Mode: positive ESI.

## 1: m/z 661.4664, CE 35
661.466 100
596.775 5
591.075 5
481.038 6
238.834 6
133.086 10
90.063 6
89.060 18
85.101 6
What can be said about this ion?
Best ion formula, uncertain: C34H70KO9+. Another ion of the same compound would help confirm this. The spectrum may be mixed. It comes off at 4.1 min.
Peaks: m/z 661.466 C34H70KO9+ (precursor) | m/z 85.101 C6H13+

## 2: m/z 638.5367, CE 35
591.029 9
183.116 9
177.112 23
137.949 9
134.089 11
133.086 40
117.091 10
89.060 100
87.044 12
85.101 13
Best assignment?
Best ion formula, uncertain: C38H72NO6+. The spectrum may be mixed. It comes off at 4.0 min.
Peaks: m/z 183.116 C14H15+ | m/z 117.091 C6H13O2+ | m/z 87.044 C4H7O2+ | m/z 85.101 C6H13+

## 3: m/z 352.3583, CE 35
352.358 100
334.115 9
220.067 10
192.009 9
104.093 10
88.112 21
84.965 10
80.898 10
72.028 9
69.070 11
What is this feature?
The ion is C23H46NO+. A better scan would help confirm this. It comes off at 4.1 min.

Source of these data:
Source: Homo sapiens
Instrument: Obitrap ID-X Tribrid
Material: tibial bone
Method: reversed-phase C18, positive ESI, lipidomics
Decomposition stage: Fresh
Clinical group: deceased body donor
Time: 2-10 days (fresh, pre-placement)
Project: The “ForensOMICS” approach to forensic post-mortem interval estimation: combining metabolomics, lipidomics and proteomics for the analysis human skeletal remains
